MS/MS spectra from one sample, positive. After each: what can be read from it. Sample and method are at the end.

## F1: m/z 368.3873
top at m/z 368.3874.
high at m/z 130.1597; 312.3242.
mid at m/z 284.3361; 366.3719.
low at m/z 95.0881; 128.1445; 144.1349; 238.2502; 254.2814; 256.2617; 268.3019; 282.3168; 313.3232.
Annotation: The ion is C24H50NO+. This scan alone may not settle the call. RT 552 s.

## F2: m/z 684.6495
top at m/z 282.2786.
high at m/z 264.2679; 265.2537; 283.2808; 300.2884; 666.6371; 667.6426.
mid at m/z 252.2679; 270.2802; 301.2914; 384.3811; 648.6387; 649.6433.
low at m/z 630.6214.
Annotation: Tentatively the lipid Cer 42:0;O4 (C42H85NO5, [M+H]+). RT 553 s.
Peaks: 252.2679 = C17H34N+; 264.2679 = C18H34N+; 265.2537 = C18H33O+; 270.2802 = C17H36NO+; 282.2786 = C18H36NO+

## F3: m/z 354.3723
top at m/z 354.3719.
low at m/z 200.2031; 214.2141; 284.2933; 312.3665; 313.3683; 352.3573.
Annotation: Best ion formula, uncertain: C23H48NO+. This scan alone may not settle the call. RT 559 s.

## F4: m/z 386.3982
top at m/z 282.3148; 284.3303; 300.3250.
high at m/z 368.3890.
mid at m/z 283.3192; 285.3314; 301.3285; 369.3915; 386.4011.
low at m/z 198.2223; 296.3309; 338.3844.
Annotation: Ion C24H52NO2+, likely [M+H]+ of C24H51NO2; structure open. RT 560 s.
Peaks: 282.3148 = C19H40N+; 284.3303 = C19H42N+; 368.3890 = C24H50NO+; 386.4011 = C24H52NO2+ precursor

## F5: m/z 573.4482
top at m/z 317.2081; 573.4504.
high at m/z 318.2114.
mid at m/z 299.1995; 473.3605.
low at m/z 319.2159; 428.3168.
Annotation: Best ion formula, uncertain: C36H61O5+. This scan alone may not settle the call. RT 562 s.

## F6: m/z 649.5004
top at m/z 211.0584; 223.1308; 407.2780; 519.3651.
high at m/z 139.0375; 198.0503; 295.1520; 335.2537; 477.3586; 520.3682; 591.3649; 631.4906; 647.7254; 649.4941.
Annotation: Best ion formula, uncertain: C37H70NaO7+. This scan alone may not settle the call. RT 564 s.
Peaks: 139.0375 = C5H8NaO3+; 211.0584 = C8H12NaO5+; 223.1308 = C11H20NaO3+; 295.1520 = C14H24NaO5+; 407.2780 = C22H40NaO5+; 477.3586 = C27H50NaO5+; 519.3651 = C29H52NaO6+; 631.4906 = C37H68NaO6+

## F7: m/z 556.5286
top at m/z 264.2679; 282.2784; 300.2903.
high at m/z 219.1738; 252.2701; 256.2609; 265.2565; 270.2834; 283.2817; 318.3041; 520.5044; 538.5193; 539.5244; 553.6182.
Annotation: Probably Cer 34:0;O3, C34H69NO4, as [M+H]+. RT 569 s.
Peaks: 219.1738 = C15H23O+; 252.2701 = C17H34N+; 264.2679 = C18H34N+; 282.2784 = C18H36NO+; 300.2903 = C18H38NO2+; 538.5193 = C34H68NO3+

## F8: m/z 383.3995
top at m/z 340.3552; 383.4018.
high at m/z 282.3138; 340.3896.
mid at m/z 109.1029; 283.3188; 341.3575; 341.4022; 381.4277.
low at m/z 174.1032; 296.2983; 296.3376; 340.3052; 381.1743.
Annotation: Best ion formula, uncertain: C24H51N2O+. This scan alone may not settle the call. RT 569 s.

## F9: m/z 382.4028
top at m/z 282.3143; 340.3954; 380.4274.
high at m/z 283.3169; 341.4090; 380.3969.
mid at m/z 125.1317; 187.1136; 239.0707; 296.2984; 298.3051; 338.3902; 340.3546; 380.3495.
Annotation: Best ion formula, uncertain: C25H52NO+. This scan alone may not settle the call. RT 570 s.

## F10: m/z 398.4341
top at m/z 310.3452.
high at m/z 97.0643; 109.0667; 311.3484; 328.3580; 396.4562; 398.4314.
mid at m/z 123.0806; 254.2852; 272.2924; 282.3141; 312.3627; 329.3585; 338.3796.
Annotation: Best ion formula, uncertain: C26H56NO+. RT 573 s.

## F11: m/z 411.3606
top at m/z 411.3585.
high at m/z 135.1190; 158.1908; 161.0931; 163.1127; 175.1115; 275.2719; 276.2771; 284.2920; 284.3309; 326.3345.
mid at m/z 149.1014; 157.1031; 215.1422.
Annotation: Low-mass fragments fit 163.1127 C11H15O+, 158.1908 C10H24N+. RT 576 s.

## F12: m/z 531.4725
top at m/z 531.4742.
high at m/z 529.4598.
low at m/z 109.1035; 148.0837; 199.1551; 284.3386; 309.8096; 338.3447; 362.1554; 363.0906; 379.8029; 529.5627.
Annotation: Formula candidates: C30H63N2O5+ (score 0.14, explains 44%). RT 580 s.

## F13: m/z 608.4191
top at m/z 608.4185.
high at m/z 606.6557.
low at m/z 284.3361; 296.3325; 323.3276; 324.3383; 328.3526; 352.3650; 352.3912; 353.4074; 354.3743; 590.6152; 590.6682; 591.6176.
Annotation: Best ion formula, uncertain: C36H60NNaO3P+. Another ion of the same compound would help confirm this. RT 581 s.

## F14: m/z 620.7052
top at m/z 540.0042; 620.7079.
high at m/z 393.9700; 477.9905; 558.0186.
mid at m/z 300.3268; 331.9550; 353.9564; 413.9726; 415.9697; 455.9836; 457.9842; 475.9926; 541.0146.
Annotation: Likely inorganic or metal-containing ion. RT 589 s.

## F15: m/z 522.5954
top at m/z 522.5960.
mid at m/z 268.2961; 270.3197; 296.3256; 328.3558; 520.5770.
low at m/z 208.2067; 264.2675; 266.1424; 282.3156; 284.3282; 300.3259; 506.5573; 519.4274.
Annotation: Best ion formula, uncertain: C36H76N+. RT 592 s.

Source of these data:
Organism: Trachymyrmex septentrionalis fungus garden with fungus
Instrument: maXis
Sample: method: C18 reverse phase, ESI positive, maXis Q-TOF; strain: JKS1884; extract: dichloromethane-methanol 2:1; material: fungus garden
Title: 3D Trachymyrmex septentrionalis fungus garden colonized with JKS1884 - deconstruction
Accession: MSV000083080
